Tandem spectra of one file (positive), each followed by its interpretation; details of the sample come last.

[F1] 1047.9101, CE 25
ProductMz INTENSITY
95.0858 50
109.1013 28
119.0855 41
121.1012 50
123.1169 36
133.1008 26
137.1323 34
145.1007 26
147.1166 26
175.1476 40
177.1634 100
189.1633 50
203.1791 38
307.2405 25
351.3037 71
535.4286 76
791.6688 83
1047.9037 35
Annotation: Small ions: 147.1166 C11H15+, 145.1007 C11H13+, 137.1323 C10H17+, 133.1008 C10H13+, 123.1169 C9H15+, 121.1012 C9H13+, 119.0855 C9H11+, 109.1013 C8H13+, 95.0858 C7H11+. No formula scored well. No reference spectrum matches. Observed at 17.4 min.

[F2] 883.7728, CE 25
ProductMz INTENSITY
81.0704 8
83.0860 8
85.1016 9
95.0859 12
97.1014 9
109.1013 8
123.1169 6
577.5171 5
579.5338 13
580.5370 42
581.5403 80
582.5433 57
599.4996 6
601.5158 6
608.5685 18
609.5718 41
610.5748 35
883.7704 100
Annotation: Ion formula probably C55H104NaO6+. Some main peaks are unassigned, so the spectrum may be mixed. The spectrum may be mixed. Observed at 17.4 min.

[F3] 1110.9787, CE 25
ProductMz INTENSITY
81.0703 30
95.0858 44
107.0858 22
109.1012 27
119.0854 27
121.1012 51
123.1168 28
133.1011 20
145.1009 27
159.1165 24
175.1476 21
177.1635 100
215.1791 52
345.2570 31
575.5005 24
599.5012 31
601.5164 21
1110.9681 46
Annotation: Small ions: 159.1165 C12H15+, 145.1009 C11H13+, 133.1011 C10H13+, 123.1168 C9H15+, 121.1012 C9H13+, 119.0854 C9H11+, 109.1012 C8H13+, 107.0858 C8H11+, 95.0858 C7H11+, 81.0703 C6H9+. No formula scored well. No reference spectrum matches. Observed at 17.5 min.

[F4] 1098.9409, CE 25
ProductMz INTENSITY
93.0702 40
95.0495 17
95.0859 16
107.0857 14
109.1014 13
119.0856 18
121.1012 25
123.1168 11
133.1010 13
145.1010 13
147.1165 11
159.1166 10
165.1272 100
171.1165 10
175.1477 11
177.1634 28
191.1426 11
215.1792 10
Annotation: Small ions: 171.1165 C13H15+, 159.1166 C12H15+, 147.1165 C11H15+, 145.1010 C11H13+, 133.1010 C10H13+, 123.1168 C9H15+, 121.1012 C9H13+, 119.0856 C9H11+, 109.1014 C8H13+, 107.0857 C8H11+, 95.0859 C7H11+, 95.0495 C6H7O+, 93.0702 C7H9+. No formula scored well. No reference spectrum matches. Observed at 17.4 min.

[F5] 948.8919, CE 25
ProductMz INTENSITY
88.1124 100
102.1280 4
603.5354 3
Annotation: Ion formula probably C60H118NO6+. A better scan would help confirm this. Observed at 17.4 min.

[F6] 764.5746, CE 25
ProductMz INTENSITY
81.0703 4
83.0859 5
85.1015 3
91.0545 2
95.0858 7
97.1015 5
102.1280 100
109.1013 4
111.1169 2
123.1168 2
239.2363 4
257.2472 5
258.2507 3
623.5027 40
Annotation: Small ions: 102.1280 C6H16N+, 97.1015 C7H13+, 95.0858 C7H11+. No formula scored well. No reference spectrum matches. Observed at 17.4 min.

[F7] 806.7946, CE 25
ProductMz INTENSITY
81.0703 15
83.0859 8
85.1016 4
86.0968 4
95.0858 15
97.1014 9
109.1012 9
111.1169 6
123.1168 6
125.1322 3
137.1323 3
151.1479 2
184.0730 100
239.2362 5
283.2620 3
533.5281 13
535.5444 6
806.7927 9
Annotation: Small ions: 123.1168 C9H15+, 111.1169 C8H15+, 109.1012 C8H13+, 97.1014 C7H13+, 95.0858 C7H11+, 83.0859 C6H11+, 81.0703 C6H9+. No formula scored well. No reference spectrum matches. Observed at 17.5 min.

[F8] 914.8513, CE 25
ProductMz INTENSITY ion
81.0703 9 C6H9+
85.1016 60 C6H13+
95.0858 13 C7H11+
97.1015 8 C7H13+
99.1169 11 C7H15+
119.0856 8 C9H11+
203.1792 19 C15H23+
269.2254 15
287.2361 16
341.3032 9
565.5544 27 C37H73O3+
593.5861 100 C39H77O3+
601.5193 19 C39H69O4+
613.5555 19 C41H73O3+
627.5333 10
629.5491 14 C41H73O4+
641.5856 20 C43H77O3+
657.5800 8 C43H77O4+
Annotation: Ion formula probably C59H112NO5+. Observed at 17.5 min.

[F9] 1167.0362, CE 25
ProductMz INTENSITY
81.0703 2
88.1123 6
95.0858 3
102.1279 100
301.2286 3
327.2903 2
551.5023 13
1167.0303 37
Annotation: Small ions: 102.1279 C6H16N+, 88.1123 C5H14N+. No formula scored well. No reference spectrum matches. Observed at 17.4 min.

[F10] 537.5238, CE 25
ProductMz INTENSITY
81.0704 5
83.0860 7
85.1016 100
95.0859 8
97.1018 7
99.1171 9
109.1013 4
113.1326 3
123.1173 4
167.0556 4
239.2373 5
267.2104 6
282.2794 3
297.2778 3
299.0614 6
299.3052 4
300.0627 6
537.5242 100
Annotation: Tentative formulas, best first: C35H69O3+ 0.85. Top candidate: [M+H]+ of C35H68O3. If C35H69O3+: peaks explained: 239.2373 C16H31O+, 123.1173 C9H15+, 109.1013 C8H13+, 99.1171 C7H15+, 97.1018 C7H13+, 95.0859 C7H11+, 85.1016 C6H13+, 83.0860 C6H11+, 81.0704 C6H9+. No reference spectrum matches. Observed at 17.4 min.

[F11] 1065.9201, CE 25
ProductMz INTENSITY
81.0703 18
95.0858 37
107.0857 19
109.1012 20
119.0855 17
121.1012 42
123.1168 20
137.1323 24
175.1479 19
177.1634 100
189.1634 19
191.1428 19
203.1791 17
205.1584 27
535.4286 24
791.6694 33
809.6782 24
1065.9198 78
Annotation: Small ions: 137.1323 C10H17+, 123.1168 C9H15+, 121.1012 C9H13+, 119.0855 C9H11+, 109.1012 C8H13+, 107.0857 C8H11+, 95.0858 C7H11+, 81.0703 C6H9+. No formula scored well. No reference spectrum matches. Observed at 17.4 min.

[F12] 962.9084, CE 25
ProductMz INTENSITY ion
81.0703 4
85.1016 2
88.1126 3
95.0857 4 C7H11+
102.1279 100
109.1013 4
123.1170 2
135.1170 3
662.6068 2
Annotation: Ion formula probably C61H120NO6+. Observed at 17.4 min.

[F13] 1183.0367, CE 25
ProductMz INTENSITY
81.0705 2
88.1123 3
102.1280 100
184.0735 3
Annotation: Ion formula probably C75H138NO8+. What was isolated is the M+2 isotope of that ion. Observed at 17.4 min.

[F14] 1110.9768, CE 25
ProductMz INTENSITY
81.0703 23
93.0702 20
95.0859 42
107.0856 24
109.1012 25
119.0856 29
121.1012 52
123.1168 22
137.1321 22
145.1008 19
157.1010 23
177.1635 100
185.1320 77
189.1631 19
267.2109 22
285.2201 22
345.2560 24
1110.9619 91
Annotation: Small ions: 157.1010 C12H13+, 145.1008 C11H13+, 137.1321 C10H17+, 123.1168 C9H15+, 121.1012 C9H13+, 119.0856 C9H11+, 109.1012 C8H13+, 107.0856 C8H11+, 95.0859 C7H11+, 93.0702 C7H9+, 81.0703 C6H9+. No formula scored well. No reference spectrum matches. Observed at 17.4 min.

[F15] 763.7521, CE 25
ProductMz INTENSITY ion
81.0704 35 C6H9+
83.0860 61 C6H11+
85.1016 37 C6H13+
95.0859 53 C7H11+
97.1015 67 C7H13+
102.1280 15
109.1013 36 C8H13+
111.1170 36 C8H15+
123.1168 22 C9H15+
125.1325 18 C9H17+
137.1320 13 C10H17+
184.0733 14
219.2105 14 C16H27+
237.2210 19 C16H29O+
239.2364 53 C16H31O+
255.2319 16 C16H31O2+
257.2469 100 C16H33O2+
623.5053 21
Annotation: Ion formula probably C50H99O4+. Observed at 17.4 min.

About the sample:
Source: Mus musculus
Mass spectrometer: Thermo Q Exactive Plus Orbitrap
Genotype: wild type
Time: 3 h NAC
Treatment: 24 h fasting then N-acetylcysteine
Method: positive mode, reversed phase C18
Material: liver
Run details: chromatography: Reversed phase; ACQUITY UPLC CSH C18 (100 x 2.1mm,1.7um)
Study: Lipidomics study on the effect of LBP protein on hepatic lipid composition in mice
